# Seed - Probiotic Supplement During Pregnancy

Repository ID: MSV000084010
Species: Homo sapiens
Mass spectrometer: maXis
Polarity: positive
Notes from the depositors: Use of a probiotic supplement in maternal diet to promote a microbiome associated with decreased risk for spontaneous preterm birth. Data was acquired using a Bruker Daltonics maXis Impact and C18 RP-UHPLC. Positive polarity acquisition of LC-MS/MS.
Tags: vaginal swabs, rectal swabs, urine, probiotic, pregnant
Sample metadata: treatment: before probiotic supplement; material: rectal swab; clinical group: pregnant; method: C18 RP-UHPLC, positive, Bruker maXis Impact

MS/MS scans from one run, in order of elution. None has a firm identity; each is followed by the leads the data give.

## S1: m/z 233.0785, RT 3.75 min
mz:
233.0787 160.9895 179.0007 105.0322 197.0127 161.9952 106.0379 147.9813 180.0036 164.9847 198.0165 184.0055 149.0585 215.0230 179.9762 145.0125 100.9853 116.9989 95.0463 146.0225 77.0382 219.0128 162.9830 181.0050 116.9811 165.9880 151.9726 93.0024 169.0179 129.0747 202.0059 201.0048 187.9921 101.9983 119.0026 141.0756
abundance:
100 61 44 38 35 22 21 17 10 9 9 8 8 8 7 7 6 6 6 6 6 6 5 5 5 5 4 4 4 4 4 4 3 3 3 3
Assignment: The ion is C11H14NaO4+. Much of the strong signal is not assigned to this ion.

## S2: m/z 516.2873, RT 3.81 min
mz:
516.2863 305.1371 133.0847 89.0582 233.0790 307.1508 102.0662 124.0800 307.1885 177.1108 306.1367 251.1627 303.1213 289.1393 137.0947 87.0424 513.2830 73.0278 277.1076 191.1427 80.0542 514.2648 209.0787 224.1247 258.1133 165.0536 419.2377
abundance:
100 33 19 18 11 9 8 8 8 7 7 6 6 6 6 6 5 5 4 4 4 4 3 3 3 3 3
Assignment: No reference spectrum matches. No formula scored well. Fragments with one fitting formula: 89.0582 C4H9O2+, 87.0424 C4H7O2+, 73.0278 C3H5O2+.

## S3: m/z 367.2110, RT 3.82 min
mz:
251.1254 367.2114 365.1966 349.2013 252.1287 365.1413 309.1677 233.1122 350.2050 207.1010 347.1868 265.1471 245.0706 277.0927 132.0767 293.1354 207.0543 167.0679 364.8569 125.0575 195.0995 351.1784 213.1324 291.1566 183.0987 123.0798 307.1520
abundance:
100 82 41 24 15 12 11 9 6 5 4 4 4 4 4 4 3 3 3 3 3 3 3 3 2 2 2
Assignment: Best ion formula, uncertain: C20H31O6+. Confidence 0.64.
Peaks:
207.1010: C12H15O3+
251.1254: C14H19O4+
309.1677: C17H25O5+ (C3H6O lost)
349.2013: C20H29O5+ (H2O lost)
367.2114: precursor

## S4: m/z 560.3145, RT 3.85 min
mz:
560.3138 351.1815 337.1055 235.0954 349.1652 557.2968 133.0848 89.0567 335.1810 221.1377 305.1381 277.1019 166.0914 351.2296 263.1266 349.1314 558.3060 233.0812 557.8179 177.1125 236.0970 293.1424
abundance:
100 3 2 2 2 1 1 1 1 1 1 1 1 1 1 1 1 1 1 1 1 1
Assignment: Best ion formula, uncertain: C27H46NO11+. This ion alone may not settle the call. Confidence 0.67.
Peaks:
133.0848: C6H13O3+
177.1125: C8H17O4+
221.1377: C10H21O5+
233.0812: C13H13O4+
235.0954: C13H15O4+
263.1266: C15H19O4+
277.1019: C22H13+
305.1381: C17H21O5+
351.1815: C19H27O6+
351.2296: C24H31O2+
560.3138: precursor

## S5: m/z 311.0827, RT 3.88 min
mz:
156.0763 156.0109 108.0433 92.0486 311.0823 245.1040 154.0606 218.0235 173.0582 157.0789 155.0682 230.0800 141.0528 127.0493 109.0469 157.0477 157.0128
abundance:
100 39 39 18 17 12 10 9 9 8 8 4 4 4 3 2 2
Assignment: [M+H]+ of C12H14N4O4S, probably Sulfadimethoxine, COc1cc(NS(=O)(=O)c2ccc(N)cc2)nc(OC)n1. Class: Benzene and substituted derivatives. Confidence 0.79.
Possible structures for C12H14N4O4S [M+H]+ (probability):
Sulfadimethoxine, COc1cc(NS(=O)(=O)c2ccc(N)cc2)nc(OC)n1 (0.79)
sulphamoprine, COc1cc(OC)nc(NS(=O)(=O)c2ccc(N)cc2)n1 (0.09)
Sulfadoxine, COc1ncnc(NS(=O)(=O)c2ccc(N)cc2)c1OC (0.05)
other (0.07)
Peaks:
92.0486: C6H6N+
154.0606: C6H8N3O2+
156.0109: C6H6NO2S+
156.0763: C6H10N3O2+
218.0235: C6H8N3O4S+ (C6H7N lost)
245.1040: C12H13N4O2+ (H2O2S lost)
311.0823: precursor

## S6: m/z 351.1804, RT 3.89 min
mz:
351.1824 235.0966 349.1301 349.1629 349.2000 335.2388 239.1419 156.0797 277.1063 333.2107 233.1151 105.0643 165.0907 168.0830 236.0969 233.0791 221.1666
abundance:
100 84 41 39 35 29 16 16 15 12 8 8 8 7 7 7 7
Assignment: Best ion formula, uncertain: C17H28NaO6+. A better scan would help confirm this.

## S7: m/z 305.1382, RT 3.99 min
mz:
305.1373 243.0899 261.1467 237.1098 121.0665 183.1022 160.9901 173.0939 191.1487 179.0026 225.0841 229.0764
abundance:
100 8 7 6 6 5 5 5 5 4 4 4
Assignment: Best ion formula, uncertain: C15H22NaO5+. A better scan would help confirm this.

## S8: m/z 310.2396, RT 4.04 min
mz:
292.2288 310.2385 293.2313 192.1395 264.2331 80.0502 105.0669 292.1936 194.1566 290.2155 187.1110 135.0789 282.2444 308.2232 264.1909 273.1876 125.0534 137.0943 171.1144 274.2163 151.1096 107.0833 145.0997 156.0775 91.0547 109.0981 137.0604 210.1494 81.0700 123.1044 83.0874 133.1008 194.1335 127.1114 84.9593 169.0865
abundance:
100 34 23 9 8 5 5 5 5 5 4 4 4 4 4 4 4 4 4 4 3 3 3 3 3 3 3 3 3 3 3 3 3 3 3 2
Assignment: The ion is C18H32NO3+. A better scan would help confirm this. Confidence 0.95.
Peaks:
80.0502: C5H6N+
135.0789: C9H11O+
192.1395: C12H18NO+
264.2331: C17H30NO+ (CH2O2 lost)
282.2444: C17H32NO2+ (CO lost)
292.2288: C18H30NO2+ (H2O lost)
310.2385: precursor

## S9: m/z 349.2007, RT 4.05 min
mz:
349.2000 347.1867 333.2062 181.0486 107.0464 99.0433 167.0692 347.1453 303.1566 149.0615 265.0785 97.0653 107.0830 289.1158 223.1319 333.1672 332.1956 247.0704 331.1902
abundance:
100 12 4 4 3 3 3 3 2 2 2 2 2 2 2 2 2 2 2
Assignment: Best ion formula, uncertain: C18H30NaO5+. This ion alone may not settle the call. Confidence 0.51.
Peaks:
97.0653: C6H9O+
107.0464: C5H8NaO+
149.0615: C9H9O2+
303.1566: C16H24NaO4+ (C2H6O lost)
331.1902: C18H28NaO4+ (H2O lost)
333.1672: C17H26NaO5+ (CH4 lost)
349.2000: precursor

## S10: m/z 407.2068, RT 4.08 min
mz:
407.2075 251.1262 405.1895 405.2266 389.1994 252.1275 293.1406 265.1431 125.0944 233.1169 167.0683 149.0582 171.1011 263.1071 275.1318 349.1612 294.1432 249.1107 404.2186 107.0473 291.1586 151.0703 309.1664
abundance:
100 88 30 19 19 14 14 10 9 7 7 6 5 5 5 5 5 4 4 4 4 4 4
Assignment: Best ion formula, uncertain: C20H32NaO7+. Confidence 0.69.
Peaks:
107.0473: C5H8NaO+
125.0944: C6H14NaO+
167.0683: C7H12NaO3+
293.1406: C16H21O5+
309.1664: C15H26NaO5+ (C5H6O2 lost)
407.2075: precursor

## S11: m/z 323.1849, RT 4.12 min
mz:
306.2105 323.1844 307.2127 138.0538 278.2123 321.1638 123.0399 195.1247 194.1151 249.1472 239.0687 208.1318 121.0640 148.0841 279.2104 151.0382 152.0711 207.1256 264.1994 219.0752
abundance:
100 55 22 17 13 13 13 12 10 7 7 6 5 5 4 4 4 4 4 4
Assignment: Best ion formula, uncertain: C18H27O5+. A better scan would help confirm this. Much of the strong signal is not assigned to this ion.

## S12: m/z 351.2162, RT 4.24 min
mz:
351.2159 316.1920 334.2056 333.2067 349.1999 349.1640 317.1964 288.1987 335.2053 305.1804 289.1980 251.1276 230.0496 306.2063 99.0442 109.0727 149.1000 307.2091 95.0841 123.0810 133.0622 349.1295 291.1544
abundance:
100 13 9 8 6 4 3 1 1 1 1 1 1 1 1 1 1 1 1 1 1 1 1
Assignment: Best ion formula, uncertain: C18H32NaO5+.

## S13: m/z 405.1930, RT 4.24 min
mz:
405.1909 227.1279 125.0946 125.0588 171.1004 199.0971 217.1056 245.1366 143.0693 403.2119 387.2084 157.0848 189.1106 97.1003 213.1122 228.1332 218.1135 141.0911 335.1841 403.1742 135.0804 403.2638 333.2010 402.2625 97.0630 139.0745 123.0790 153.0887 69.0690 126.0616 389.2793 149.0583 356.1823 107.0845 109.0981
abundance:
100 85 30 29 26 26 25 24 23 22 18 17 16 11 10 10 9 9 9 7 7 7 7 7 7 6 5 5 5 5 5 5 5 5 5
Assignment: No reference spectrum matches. Candidate ion formulas, none certain: C22H29O7+ (score 0.30, explains 86%). Fragments with one fitting formula: 97.1003 C7H13+, 69.0690 C5H9+.

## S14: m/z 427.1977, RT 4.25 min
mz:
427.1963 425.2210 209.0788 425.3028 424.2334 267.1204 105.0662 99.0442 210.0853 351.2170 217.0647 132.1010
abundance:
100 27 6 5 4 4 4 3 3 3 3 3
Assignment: Best ion formula, uncertain: C21H31O9+. This ion alone may not settle the call.

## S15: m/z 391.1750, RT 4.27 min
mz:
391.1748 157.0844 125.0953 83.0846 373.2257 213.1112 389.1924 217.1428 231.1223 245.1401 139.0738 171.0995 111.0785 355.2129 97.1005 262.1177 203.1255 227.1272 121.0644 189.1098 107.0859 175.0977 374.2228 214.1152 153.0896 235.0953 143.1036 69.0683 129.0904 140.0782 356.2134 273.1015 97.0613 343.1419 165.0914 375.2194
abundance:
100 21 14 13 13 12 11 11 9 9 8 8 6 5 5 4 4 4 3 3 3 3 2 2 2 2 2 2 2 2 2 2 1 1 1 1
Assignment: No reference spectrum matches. No formula scored well. Fragments with one fitting formula: 97.1005 C7H13+, 83.0846 C6H11+, 69.0683 C5H9+.

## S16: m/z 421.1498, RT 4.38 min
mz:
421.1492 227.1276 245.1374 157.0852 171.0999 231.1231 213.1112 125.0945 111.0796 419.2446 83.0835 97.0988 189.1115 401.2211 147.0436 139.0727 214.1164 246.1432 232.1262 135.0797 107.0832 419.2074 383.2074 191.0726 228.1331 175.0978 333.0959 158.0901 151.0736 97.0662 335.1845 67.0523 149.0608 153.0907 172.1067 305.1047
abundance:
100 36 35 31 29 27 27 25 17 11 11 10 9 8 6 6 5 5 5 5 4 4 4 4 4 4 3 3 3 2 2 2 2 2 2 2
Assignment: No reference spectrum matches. Candidate ion formulas, none certain: C21H25O9+ (score 0.59, explains 74%). If right, neutral C21H24O9, [M+H]+. If C21H25O9+: main product ions: 333.0959 C17H17O7+, 305.1047 C16H17O6+, 231.1231 C11H19O5+, 227.1276 C12H19O4+, 213.1112 C11H17O4+, 191.0726 C11H11O3+, 189.1115 C9H17O4+, 175.0978 C8H15O4+, 171.0999 C9H15O3+, 157.0852 C8H13O3+, 153.0907 C9H13O2+, 149.0608 C9H9O2+, 147.0436 C9H7O2+, 135.0797 C9H11O+, 125.0945 C8H13O+, 111.0796 C7H11O+, 97.0662 C6H9O+.
